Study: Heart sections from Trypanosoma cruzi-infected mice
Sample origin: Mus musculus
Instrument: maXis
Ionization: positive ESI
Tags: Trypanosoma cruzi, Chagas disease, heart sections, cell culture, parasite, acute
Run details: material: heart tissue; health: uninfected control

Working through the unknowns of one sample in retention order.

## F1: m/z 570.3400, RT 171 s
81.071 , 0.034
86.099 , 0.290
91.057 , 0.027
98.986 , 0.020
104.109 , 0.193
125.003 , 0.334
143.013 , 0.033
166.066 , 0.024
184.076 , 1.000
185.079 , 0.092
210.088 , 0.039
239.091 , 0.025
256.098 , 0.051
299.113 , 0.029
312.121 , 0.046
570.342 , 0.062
Tentative formulas, best first: C26H53NO10P+ 0.09. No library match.

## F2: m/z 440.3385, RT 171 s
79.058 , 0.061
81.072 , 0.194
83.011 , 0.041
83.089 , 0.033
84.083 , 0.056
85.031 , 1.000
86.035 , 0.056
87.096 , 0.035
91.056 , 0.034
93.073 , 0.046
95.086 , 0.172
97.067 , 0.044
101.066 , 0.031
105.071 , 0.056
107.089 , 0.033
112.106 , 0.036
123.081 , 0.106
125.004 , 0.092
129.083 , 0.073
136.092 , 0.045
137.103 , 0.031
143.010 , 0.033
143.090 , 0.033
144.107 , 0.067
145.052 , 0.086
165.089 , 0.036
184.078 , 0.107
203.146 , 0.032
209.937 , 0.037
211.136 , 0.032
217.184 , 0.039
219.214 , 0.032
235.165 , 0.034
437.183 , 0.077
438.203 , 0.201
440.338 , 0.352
Tentative composition C25H46NO5+. This scan alone may not settle the call. Much of the strong signal is not assigned to this ion.

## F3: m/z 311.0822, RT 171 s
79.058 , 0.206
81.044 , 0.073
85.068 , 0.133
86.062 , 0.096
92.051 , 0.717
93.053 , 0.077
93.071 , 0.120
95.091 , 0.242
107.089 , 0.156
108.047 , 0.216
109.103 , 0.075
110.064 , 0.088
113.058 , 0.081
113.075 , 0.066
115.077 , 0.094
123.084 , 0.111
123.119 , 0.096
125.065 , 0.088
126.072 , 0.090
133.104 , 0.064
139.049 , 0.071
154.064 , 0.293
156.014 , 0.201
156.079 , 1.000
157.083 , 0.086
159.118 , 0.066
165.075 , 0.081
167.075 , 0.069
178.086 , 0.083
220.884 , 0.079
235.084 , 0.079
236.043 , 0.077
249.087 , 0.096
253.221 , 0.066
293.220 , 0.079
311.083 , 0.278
Tentatively Sulfadimethoxine, COc1cc(NS(=O)(=O)c2ccc(N)cc2)nc(OC)n1 (C12H14N4O4S, [M+H]+).

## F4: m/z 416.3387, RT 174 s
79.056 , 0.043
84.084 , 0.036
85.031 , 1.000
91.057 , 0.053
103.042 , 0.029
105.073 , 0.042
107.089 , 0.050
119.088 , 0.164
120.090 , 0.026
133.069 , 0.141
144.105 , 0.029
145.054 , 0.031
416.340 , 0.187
Tentative composition C23H46NO5+. This ion alone may not settle the call. Much of the strong signal is not assigned to this ion.

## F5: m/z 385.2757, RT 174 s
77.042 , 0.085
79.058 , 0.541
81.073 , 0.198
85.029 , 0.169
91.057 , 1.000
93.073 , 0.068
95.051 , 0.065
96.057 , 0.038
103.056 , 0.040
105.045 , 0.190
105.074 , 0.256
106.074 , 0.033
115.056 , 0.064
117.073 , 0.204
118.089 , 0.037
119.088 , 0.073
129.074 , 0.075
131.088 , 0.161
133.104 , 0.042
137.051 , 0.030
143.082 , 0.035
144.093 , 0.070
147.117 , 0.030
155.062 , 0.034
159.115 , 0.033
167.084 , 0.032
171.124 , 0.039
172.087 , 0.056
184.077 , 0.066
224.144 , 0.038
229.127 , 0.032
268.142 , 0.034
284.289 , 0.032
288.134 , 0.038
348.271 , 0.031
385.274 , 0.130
Tentative composition C25H37O3+. This scan alone may not settle the call. Much of the strong signal is not assigned to this ion.

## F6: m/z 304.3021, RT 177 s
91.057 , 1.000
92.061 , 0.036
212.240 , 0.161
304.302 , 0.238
Tentative composition C21H38N+. This scan alone may not settle the call. Much of the strong signal is not assigned to this ion.

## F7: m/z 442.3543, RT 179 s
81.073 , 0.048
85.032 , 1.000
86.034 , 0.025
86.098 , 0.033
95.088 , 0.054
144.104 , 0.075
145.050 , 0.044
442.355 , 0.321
Composition C25H48NO5+; not identified further. This scan alone may not settle the call. Much of the strong signal is not assigned to this ion.

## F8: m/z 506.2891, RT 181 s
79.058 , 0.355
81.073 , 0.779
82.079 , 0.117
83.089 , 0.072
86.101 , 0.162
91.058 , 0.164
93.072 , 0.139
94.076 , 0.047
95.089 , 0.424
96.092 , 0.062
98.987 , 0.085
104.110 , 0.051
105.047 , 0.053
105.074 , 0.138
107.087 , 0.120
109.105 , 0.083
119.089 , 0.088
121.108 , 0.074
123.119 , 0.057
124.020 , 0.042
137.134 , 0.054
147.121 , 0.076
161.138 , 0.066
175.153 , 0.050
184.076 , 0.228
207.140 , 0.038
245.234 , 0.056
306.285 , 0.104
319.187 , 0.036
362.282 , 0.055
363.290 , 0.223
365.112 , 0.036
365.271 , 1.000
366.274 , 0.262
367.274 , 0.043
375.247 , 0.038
Tentative composition C25H45ClNO7+. The call may need more than this one scan. Much of the strong signal is not assigned to this ion.

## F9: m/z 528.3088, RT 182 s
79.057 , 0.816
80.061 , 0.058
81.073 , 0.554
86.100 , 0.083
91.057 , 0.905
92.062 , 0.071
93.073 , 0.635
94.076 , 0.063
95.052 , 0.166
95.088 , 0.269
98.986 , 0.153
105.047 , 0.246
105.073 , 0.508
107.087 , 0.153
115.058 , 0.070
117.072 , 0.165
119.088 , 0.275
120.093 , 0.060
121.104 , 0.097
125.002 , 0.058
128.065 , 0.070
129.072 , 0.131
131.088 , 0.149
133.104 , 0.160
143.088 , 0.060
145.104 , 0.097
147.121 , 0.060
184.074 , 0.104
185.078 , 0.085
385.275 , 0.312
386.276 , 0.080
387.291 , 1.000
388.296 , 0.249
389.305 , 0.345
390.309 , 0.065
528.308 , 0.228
Tentative composition C27H47NO7P+. This scan alone may not settle the call. Much of the strong signal is not assigned to this ion.

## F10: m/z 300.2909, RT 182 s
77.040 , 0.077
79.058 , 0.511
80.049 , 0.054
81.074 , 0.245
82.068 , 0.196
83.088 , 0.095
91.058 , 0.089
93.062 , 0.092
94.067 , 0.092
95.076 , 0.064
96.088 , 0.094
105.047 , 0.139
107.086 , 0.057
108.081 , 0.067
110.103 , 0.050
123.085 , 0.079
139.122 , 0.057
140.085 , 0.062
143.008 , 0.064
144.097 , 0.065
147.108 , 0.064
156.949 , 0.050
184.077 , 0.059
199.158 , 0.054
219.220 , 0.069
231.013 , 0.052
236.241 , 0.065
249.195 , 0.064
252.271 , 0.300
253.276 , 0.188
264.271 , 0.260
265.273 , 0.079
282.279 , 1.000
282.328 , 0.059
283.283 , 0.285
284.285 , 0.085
Composition C18H38NO2+; not identified further. Much of the strong signal is not assigned to this ion.

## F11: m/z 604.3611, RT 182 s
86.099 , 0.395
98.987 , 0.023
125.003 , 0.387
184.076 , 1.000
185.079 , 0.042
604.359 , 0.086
Tentative composition C30H55NO9P+. Estimated probability 0.58.

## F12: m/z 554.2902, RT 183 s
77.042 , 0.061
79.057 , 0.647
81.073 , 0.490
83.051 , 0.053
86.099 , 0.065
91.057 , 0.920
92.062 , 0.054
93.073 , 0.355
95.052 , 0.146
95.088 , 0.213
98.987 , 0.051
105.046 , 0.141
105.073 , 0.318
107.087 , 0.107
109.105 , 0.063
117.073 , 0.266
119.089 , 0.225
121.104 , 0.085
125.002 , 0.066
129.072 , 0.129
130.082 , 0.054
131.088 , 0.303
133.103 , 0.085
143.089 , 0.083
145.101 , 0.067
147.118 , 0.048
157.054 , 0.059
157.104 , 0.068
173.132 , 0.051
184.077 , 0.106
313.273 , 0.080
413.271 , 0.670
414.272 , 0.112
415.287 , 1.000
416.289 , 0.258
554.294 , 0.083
Neutral losses: C2H8NO4P to 413.271. Low-mass fragments fit 145.101 C11H13+. Formula: undetermined. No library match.

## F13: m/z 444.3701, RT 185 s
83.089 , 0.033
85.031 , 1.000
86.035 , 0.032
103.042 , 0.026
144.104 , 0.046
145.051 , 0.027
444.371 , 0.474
Composition C25H50NO5+; not identified further. This scan alone may not settle the call. Much of the strong signal is not assigned to this ion.

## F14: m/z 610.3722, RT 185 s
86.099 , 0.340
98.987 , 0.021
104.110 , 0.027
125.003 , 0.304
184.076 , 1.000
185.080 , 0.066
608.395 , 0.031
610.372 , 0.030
Tentatively the lipid PC 21:1;O2 (C29H56NO10P, [M+H]+). Estimated probability 0.96.

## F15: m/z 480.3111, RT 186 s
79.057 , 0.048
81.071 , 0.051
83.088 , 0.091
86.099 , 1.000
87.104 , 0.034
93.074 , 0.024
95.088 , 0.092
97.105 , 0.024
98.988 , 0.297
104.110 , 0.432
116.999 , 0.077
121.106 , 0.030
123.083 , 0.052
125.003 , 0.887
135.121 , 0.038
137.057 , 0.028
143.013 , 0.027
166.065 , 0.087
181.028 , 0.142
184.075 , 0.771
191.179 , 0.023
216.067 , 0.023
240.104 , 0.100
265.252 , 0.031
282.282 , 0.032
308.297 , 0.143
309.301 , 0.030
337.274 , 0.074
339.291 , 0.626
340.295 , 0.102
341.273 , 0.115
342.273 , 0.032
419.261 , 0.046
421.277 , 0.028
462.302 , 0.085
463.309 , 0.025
Composition C23H47NO7P+; not identified further. Estimated probability 1.00.
Peak assignments: 462.302 C23H45NO6P+ loss of H2O; 339.291 C21H39O3+ loss of C2H8NO4P; 337.274 C21H37O3+ loss of C2H10NO4P; 308.297 C20H38NO+ loss of C3H9O6P; 166.065 C12H8N+
